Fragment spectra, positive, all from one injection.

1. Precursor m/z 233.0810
(159.1172 m/z, 3), (164.9299 m/z, 5),
(173.1323 m/z, 8), (191.0704 m/z, 67) = C11H11O3+ loss of C2H2O,
(215.1434 m/z, 3), (233.0810 m/z, 100) = C13H13O4+ (precursor)
ID: C13H13O4+; most likely C13H12O4 as [M+H]+. No structure assigned. (p = 0.84). Retention time: 8.2 min.

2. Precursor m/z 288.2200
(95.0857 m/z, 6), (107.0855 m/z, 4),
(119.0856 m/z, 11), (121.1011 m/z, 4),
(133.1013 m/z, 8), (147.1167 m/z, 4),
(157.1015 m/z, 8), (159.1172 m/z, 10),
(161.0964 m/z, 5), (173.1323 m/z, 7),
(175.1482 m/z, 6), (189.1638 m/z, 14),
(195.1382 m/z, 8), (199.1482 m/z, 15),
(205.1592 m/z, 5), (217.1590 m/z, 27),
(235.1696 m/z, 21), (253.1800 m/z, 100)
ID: By mass alone: 95.0857 C7H11+. Retention time: 6.5 min.

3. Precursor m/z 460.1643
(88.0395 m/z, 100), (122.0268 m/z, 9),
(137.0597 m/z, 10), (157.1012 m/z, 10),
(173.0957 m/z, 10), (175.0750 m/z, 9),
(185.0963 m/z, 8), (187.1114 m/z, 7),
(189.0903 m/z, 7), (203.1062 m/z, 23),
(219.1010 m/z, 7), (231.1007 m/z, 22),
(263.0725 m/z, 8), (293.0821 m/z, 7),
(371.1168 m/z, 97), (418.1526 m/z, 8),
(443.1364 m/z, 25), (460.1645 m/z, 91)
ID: Precursor loses NH3 to 443.1364. Ranked ion formulas (unconfirmed): C20H30NO9S+ (93% of fragment height). If C20H30NO9S+: peaks explained: 443.1364 C20H27O9S+, 418.1526 C18H28NO8S+, 371.1168 C17H23O7S+, 293.0821 C18H13O4+, 263.0725 C14H15O3S+, 231.1007 C14H15O3+, 219.1010 C13H15O3+, 203.1062 C13H15O2+, 189.0903 C12H13O2+, 187.1114 C13H15O+, 185.0963 C13H13O+, 175.0750 C11H11O2+, 173.0957 C12H13O+, 157.1012 C12H13+, 137.0597 C8H9O2+. Retention time: 5.4 min.

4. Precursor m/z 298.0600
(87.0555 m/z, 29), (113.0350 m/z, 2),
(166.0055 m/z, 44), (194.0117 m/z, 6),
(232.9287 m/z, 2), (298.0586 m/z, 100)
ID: By mass alone: 113.0350 C4H5N2O2+, 87.0555 C3H7N2O+. Retention time: 7.2 min.

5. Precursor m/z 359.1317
(90.9188 m/z, 3), (113.0575 m/z, 29) = C4H10NaO2+,
(197.0784 m/z, 76) = C8H14NaO4+, (269.0639 m/z, 12) = C10H14NaO7+ loss of C4H10O2,
(359.1313 m/z, 100) = C14H24NaO9+ (precursor)
ID: Ion formula probably C14H24NaO9+. (p = 0.65). Retention time: 4.5 min.

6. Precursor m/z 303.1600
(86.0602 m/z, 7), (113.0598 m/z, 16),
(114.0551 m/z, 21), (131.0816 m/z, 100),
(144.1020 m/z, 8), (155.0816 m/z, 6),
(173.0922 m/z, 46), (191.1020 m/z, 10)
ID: By mass alone: 155.0816 C7H11N2O2+, 144.1020 C7H14NO2+, 131.0816 C5H11N2O2+, 114.0551 C5H8NO2+, 113.0598 C6H9O2+, 86.0602 C4H8NO+. Retention time: 5.0 min.

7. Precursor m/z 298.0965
(113.0574 m/z, 9), (136.0619 m/z, 100) = C5H6N5+,
(148.0370 m/z, 13)
ID: [M+H]+ of C11H15N5O3S; a weak lead is 5'-methylthioadenosine, CSCC1OC(n2cnc3c(N)ncnc32)C(O)C1O or something close to it. (p = 0.52). Retention time: 4.7 min.
Ranked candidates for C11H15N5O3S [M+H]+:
- 5'-methylthioadenosine, CSCC1OC(n2cnc3c(N)ncnc32)C(O)C1O 0.34
- other 0.66

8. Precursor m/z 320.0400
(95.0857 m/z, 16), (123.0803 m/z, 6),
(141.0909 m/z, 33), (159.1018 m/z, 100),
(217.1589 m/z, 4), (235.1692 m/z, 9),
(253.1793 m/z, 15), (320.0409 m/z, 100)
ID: By mass alone: 95.0857 C7H11+. Retention time: 7.2 min.

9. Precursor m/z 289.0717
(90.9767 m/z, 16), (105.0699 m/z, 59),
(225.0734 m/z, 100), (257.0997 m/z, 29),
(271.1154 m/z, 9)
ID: By mass alone: 105.0699 C8H9+. Ranked ion formulas (unconfirmed): C16H17OS2+ (56% of fragment height); C10H18NaO6S+ (60% of fragment height). Retention time: 3.6 min.

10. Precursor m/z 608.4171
(83.0858 m/z, 19) = C6H11+, (95.0855 m/z, 11) = C7H11+,
(107.0855 m/z, 7) = C8H11+, (123.1170 m/z, 10) = C9H15+,
(159.0806 m/z, 9) = C11H11O+, (169.1016 m/z, 8) = C13H13+,
(197.1344 m/z, 7), (267.2104 m/z, 32) = C20H27+,
(271.1684 m/z, 8) = C18H23O2+, (281.1899 m/z, 33) = C20H25O+,
(281.2267 m/z, 17) = C21H29+, (285.1854 m/z, 62) = C19H25O2+,
(285.2176 m/z, 7), (295.2050 m/z, 68) = C21H27O+,
(375.3058 m/z, 11), (393.3161 m/z, 100),
(395.3315 m/z, 11) = C28H43O+, (411.3253 m/z, 92) = C28H43O2+
ID: Ion formula probably C34H58NO8+. (p = 0.70). Retention time: 15.0 min.

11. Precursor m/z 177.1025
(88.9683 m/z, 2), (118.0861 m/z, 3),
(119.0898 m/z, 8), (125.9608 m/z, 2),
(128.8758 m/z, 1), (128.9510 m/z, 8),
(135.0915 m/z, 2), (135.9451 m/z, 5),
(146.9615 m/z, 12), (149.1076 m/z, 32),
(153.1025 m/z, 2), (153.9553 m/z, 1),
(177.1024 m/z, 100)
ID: The ion is C10H13N2O+. Retention time: 5.4 min.

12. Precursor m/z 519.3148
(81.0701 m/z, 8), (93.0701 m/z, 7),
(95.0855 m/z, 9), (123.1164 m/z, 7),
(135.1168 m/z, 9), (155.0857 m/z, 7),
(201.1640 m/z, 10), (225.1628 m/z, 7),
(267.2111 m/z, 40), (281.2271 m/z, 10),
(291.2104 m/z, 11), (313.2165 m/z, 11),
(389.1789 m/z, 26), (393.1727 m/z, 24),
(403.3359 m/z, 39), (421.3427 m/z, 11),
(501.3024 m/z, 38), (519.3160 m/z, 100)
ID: Precursor loses H2O to 501.3024. By mass alone: 155.0857 C12H11+, 135.1168 C10H15+, 123.1164 C9H15+, 95.0855 C7H11+, 93.0701 C7H9+, 81.0701 C6H9+. Retention time: 15.6 min.

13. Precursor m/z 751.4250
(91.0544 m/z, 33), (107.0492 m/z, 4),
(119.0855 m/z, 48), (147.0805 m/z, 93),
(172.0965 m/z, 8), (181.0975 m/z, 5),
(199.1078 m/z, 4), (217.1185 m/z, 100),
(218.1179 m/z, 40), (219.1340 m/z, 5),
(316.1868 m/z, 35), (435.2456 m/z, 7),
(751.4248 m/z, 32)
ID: By mass alone: 119.0855 C9H11+, 91.0544 C7H7+. Often a marker: 91.0544 (benzyl or tropylium); isomers are possible. Ranked ion formulas (unconfirmed): C35H63N2O15+ (89% of fragment height). Retention time: 10.5 min.

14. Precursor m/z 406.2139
(93.0698 m/z, 5) = C7H9+, (105.0700 m/z, 100) = C8H9+,
(106.0732 m/z, 53), (107.0766 m/z, 13),
(121.0649 m/z, 42) = C8H9O+, (122.0684 m/z, 22),
(123.0696 m/z, 5)
ID: Ion formula probably C24H28N3O3+. (p = 0.58). Retention time: 13.3 min.

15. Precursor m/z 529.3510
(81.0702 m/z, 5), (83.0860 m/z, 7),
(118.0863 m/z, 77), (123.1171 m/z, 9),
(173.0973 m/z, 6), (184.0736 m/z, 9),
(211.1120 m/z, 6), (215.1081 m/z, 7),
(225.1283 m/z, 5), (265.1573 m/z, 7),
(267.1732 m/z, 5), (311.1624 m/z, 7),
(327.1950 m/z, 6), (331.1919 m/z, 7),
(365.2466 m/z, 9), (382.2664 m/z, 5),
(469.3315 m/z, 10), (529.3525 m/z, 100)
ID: Precursor loses C2H4O2 to 469.3315. By mass alone: 123.1171 C9H15+, 118.0863 C5H12NO2+, 83.0860 C6H11+, 81.0702 C6H9+. Retention time: 17.1 min.

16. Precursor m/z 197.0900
(83.0605 m/z, 15) = C4H7N2+, (133.0761 m/z, 8) = C8H9N2+ loss of CH2O2 + H2O,
(151.0864 m/z, 12) = C8H11N2O+ loss of CH2O2, (161.0711 m/z, 23) = C9H9N2O+ loss of 2 H2O,
(179.0816 m/z, 27) = C9H11N2O2+ loss of H2O, (197.0921 m/z, 100) = C9H13N2O3+ (precursor)
ID: C9H13N2O3+; most likely C9H12N2O3 as [M+H]+. No structure assigned. (p = 0.84). Retention time: 4.6 min.

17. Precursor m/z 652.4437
(83.0856 m/z, 10) = C6H11+, (95.0856 m/z, 10) = C7H11+,
(123.1165 m/z, 10) = C9H15+, (159.0805 m/z, 6) = C11H11O+,
(169.1012 m/z, 7) = C13H13+, (183.1183 m/z, 6),
(211.1493 m/z, 6) = C16H19+, (246.0747 m/z, 6),
(267.2112 m/z, 12) = C20H27+, (281.2270 m/z, 20) = C21H29+,
(325.2173 m/z, 11) = C22H29O2+, (329.2088 m/z, 43),
(339.2325 m/z, 40) = C23H31O2+, (419.3315 m/z, 24),
(437.3431 m/z, 64), (439.3555 m/z, 7) = C30H47O2+,
(455.3520 m/z, 100) = C30H47O3+, (488.4040 m/z, 6)
ID: Ion formula probably C36H62NO9+. (p = 0.55). Retention time: 15.1 min.

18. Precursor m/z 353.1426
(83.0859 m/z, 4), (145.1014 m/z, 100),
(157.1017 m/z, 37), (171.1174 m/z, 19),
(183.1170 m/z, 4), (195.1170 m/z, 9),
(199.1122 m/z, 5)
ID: By mass alone: 171.1174 C13H15+, 157.1017 C12H13+, 145.1014 C11H13+. Ranked ion formulas (unconfirmed): C21H22ClN2O+ (95% of fragment height). Retention time: 16.2 min.

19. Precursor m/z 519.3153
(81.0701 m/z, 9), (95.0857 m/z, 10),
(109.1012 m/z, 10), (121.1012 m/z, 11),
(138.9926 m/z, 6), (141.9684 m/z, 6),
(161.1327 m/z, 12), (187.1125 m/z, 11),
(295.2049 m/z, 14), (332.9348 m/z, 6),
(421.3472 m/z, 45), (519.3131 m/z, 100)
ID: By mass alone: 161.1327 C12H17+, 121.1012 C9H13+, 109.1012 C8H13+, 95.0857 C7H11+, 81.0701 C6H9+. Retention time: 12.7 min.

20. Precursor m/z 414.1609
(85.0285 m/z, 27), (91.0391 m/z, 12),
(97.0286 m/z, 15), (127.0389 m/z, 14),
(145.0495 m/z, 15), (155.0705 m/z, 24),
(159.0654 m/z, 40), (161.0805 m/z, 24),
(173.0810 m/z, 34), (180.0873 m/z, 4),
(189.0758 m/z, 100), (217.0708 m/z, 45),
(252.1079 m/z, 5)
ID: By mass alone: 155.0705 C8H11O3+, 97.0286 C5H5O2+, 91.0391 C3H7O3+, 85.0285 C4H5O2+. Retention time: 3.5 min.

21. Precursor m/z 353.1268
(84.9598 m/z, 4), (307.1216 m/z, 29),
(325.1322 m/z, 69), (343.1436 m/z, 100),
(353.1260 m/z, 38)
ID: Precursor loses CO to 325.1322, CH2O2 to 307.1216. Retention time: 9.8 min.

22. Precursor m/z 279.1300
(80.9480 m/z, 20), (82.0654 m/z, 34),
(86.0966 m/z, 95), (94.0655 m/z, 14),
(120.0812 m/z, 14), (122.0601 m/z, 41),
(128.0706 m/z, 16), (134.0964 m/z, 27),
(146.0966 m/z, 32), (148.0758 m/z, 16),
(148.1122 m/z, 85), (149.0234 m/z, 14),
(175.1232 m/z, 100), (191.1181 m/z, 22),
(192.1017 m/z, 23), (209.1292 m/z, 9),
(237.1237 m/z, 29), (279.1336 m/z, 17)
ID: By mass alone: 148.1122 C10H14N+, 134.0964 C9H12N+, 122.0601 C7H8NO+, 120.0812 C8H10N+, 94.0655 C6H8N+, 86.0966 C5H12N+, 82.0654 C5H8N+. Often a marker: 86.0966 (leucine or isoleucine immonium); isomers are possible. Retention time: 6.3 min.

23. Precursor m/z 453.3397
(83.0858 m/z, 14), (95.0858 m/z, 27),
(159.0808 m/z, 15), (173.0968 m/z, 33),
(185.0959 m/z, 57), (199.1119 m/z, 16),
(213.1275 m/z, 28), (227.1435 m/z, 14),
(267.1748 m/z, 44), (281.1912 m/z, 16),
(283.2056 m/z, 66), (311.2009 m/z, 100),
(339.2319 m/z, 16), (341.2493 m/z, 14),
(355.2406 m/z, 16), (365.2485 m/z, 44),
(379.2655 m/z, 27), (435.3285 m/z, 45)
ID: Precursor loses H2O to 435.3285. By mass alone: 95.0858 C7H11+, 83.0858 C6H11+. Retention time: 16.2 min.

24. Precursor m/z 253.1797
(81.0701 m/z, 11) = C6H9+, (93.0699 m/z, 12) = C7H9+,
(95.0857 m/z, 24) = C7H11+, (105.0696 m/z, 21) = C8H9+,
(107.0857 m/z, 28) = C8H11+, (109.0648 m/z, 38) = C7H9O+,
(109.1015 m/z, 26) = C8H13+, (111.0806 m/z, 23) = C7H11O+,
(119.0857 m/z, 14) = C9H11+, (133.1013 m/z, 12) = C10H13+,
(135.1168 m/z, 70) = C10H15+, (148.1121 m/z, 30),
(151.1115 m/z, 13) = C10H15O+, (199.1492 m/z, 23) = C15H19+ loss of 3 H2O,
(217.1587 m/z, 46) = C15H21O+ loss of 2 H2O, (235.1077 m/z, 100),
(235.1691 m/z, 28) = C15H23O2+ loss of H2O, (253.1794 m/z, 92) = C15H25O3+ (precursor)
ID: C15H25O3+; most likely C15H24O3 as [M+H]+. No structure assigned. (p = 0.90). Retention time: 6.8 min.

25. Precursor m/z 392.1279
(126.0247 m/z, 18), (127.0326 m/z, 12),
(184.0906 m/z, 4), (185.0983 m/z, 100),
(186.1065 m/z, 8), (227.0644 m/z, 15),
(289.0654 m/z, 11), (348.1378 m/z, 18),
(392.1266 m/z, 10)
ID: Precursor loses CO2 to 348.1378. Ranked ion formulas (unconfirmed): C18H22N3O5S+ (100% of fragment height). The first would be C18H21N3O5S as [M+H]+. If C18H22N3O5S+: main product ions: 348.1378 C17H22N3O3S+, 289.0654 C14H13N2O3S+, 227.0644 C13H11N2S+, 186.1065 C8H16N3S+, 184.0906 C8H14N3S+, 127.0326 C5H7N2S+. Retention time: 4.0 min.

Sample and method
Organism or sample type: Fusarium culmorum
Mass spectrometer: Q-Exactive
Preparation in this study: Extracts from PDA agar plates; untargeted LC-MS/MS on a Q-Exactive.
Sample: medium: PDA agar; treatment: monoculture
Dataset: Fusarium - Serratia Interaction
